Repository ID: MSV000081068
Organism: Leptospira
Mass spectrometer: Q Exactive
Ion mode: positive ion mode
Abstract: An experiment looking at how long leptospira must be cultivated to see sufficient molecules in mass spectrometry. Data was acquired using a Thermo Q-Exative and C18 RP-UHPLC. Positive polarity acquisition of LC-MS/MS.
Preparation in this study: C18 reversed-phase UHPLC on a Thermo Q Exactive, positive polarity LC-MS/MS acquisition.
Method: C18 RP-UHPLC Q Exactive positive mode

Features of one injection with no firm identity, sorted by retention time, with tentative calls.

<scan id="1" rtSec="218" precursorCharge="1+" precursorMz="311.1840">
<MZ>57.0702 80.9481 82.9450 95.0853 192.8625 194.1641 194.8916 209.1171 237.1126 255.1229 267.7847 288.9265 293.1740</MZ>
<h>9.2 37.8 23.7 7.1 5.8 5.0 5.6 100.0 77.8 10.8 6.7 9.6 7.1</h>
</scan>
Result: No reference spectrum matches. Formula: undetermined.

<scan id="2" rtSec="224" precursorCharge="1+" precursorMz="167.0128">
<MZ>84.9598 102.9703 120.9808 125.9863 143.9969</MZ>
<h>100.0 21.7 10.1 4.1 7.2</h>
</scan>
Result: Likely calcium adduct ion: CaC5H7N2O2+. Confidence 0.89.

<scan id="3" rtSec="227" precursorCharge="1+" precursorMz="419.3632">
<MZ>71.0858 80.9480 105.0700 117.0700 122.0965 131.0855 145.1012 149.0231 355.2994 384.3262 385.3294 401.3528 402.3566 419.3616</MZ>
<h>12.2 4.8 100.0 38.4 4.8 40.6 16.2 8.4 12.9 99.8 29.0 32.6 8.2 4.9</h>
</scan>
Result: Likely formula C26H46N2O2 ([M+H]+, ion C26H47N2O2+). Confidence 0.84.

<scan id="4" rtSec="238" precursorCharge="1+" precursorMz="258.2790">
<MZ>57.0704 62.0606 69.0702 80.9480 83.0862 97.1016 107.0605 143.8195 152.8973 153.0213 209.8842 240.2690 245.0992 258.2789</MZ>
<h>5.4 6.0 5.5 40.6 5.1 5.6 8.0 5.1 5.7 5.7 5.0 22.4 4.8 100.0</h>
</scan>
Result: The ion is C16H36NO+. This scan alone may not settle the call.

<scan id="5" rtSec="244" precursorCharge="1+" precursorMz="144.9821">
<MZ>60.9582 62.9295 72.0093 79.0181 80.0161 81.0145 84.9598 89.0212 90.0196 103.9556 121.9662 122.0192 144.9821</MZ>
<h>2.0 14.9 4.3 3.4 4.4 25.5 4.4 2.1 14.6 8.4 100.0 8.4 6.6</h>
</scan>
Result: Reads as inorganic or metal-containing ion. Confidence 0.80.

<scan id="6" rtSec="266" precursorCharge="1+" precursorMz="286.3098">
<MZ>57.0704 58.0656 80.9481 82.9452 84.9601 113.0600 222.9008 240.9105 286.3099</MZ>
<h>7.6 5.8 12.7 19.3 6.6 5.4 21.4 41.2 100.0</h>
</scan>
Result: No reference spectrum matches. Formula: undetermined.

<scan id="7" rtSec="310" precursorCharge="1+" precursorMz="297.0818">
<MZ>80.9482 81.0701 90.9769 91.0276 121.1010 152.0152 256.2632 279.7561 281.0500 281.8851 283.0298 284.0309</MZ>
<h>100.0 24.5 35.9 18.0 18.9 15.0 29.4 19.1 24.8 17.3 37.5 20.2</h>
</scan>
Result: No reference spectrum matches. Formula: undetermined.

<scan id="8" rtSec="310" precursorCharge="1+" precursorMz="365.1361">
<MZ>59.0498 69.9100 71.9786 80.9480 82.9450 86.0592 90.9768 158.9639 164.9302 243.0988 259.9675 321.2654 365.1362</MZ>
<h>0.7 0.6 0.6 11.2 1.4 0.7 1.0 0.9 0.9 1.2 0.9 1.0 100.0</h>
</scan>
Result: The ion is C20H22NaO5+. Another ion of the same compound would help confirm this.

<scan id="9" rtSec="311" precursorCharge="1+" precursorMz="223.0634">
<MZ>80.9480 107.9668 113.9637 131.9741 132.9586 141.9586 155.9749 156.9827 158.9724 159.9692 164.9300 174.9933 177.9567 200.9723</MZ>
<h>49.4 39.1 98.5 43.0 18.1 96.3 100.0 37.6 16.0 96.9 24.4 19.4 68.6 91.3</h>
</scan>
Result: Reads as inorganic or metal-containing ion. Confidence 0.80.

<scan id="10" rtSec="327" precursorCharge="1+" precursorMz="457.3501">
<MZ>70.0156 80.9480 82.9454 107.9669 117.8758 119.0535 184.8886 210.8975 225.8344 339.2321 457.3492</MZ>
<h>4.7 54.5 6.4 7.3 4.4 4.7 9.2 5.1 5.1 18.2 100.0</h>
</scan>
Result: The ion is C24H50NaO6+. Another ion of the same compound would help confirm this.

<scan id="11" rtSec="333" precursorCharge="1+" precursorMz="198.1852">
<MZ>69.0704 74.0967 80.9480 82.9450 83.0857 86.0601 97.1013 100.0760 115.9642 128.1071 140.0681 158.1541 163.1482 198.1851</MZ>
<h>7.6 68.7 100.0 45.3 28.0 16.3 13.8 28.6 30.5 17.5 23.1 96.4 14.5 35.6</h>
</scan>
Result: Likely formula C12H23NO ([M+H]+, ion C12H24NO+). Confidence 0.87.
Ranked candidates for C12H23NO [M+H]+: Azacyclotridecan-2-one, O=C1CCCCCCCCCCCN1, p=0.25 | N-butyloct-7-enamide, C=CCCCCCC(=O)NCCCC, p=0.05 | other, p=0.70

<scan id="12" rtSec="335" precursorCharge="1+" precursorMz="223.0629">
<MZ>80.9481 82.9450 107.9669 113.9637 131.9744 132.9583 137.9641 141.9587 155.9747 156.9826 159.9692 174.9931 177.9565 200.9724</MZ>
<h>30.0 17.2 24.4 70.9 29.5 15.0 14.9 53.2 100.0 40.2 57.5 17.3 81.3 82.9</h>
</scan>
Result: Reads as inorganic or metal-containing ion. Confidence 0.80.

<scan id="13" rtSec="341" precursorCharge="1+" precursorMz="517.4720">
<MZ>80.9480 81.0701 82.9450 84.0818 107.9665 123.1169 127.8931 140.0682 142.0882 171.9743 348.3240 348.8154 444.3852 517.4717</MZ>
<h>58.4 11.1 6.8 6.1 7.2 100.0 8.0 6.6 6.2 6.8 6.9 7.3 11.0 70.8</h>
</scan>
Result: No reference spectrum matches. Formula: undetermined.

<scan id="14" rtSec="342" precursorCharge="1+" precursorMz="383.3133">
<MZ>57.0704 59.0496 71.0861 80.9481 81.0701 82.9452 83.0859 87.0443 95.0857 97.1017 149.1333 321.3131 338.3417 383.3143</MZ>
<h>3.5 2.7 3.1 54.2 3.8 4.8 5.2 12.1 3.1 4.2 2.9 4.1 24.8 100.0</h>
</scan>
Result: The ion is C21H44NaO4+. Another ion of the same compound would help confirm this.

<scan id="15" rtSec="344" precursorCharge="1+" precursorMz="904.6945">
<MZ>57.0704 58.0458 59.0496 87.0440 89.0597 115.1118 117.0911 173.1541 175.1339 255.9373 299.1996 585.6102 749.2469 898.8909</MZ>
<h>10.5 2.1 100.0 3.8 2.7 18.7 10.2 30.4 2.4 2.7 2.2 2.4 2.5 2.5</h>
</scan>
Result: Tentative composition C46H98NO15+. Confidence 0.59.
Ranked candidates for C46H94O15 [M+NH4]+: CCCCOCC(C)OCC(C)OCC(C)OCC(C)OCC(C)OCC(C)OCC(C)OCC(C)OCC(C)OCC(C)OCC(C)OCC(C)OCC(C)OCC(C)O, p=0.30 | CCCCOC(C)COC(C)COC(C)COC(C)COC(C)COC(C)COC(C)COC(C)COC(C)COC(C)COC(C)COC(C)COC(C)COC(C)CO, p=0.16 | other, p=0.54

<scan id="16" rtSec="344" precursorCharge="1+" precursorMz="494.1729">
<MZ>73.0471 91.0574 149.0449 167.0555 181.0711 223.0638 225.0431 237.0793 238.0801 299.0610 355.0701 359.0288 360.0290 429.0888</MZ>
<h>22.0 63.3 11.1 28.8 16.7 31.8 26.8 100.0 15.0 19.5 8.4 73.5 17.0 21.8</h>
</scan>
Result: Reads as siloxane background ion. Confidence 0.95.

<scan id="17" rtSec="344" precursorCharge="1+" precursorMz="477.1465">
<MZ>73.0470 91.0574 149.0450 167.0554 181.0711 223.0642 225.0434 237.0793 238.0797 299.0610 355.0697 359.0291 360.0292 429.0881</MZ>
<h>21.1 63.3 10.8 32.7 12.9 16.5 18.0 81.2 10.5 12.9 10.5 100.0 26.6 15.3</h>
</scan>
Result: Reads as siloxane background ion. Confidence 0.95.

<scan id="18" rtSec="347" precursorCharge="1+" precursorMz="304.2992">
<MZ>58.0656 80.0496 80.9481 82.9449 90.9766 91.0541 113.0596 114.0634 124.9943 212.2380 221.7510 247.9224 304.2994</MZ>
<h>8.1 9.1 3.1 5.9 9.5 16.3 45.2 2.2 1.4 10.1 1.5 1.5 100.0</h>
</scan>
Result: [M]+ of C21H38N: Benzododecinium, CCCCCCCCCCCC[N+](C)(C)Cc1ccccc1, or an isomer much like it.

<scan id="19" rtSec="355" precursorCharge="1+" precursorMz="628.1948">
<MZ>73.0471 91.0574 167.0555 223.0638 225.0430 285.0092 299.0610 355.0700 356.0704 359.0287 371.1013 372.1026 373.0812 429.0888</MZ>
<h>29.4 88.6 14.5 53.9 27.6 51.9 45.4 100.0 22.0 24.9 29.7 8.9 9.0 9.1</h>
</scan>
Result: Reads as siloxane background ion. Confidence 0.95.
